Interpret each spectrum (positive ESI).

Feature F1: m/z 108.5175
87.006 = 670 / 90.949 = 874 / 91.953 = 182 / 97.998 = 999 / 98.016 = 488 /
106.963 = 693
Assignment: Reads as inorganic or metal-containing ion. A better scan would help confirm this. It comes off at 10.0 min.

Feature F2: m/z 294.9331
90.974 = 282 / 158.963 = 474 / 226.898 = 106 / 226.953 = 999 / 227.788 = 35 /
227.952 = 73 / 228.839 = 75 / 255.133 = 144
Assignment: Reads as inorganic or metal-containing ion. It comes off at 9.9 min.

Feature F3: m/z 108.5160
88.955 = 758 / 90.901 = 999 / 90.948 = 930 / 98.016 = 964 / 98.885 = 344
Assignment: Reads as inorganic or metal-containing ion. A better scan would help confirm this. It comes off at 10.0 min.

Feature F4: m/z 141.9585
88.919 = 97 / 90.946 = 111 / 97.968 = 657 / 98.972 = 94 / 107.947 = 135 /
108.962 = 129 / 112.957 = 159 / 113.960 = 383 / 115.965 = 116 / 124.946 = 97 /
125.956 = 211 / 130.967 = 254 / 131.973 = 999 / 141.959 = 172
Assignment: Reads as inorganic or metal-containing ion. It comes off at 10.0 min.

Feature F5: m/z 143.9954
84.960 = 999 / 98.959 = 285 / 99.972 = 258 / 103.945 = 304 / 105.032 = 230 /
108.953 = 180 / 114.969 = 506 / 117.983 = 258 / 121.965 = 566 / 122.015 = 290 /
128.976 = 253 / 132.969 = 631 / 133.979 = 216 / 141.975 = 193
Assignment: Reads as inorganic or metal-containing ion. A better scan would help confirm this. It comes off at 10.0 min.

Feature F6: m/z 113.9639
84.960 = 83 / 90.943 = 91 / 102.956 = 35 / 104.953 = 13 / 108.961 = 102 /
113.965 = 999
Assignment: Likely iron adduct ion: FeC2H4NO+. A better scan would help confirm this. It comes off at 10.0 min.

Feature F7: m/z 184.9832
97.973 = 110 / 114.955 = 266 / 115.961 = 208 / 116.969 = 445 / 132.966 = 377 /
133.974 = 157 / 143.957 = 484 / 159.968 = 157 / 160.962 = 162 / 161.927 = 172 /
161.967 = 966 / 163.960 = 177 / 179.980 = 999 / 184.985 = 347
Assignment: Reads as inorganic or metal-containing ion. A better scan would help confirm this. It comes off at 10.0 min.

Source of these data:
Mass spectrometer: maXis
Sample: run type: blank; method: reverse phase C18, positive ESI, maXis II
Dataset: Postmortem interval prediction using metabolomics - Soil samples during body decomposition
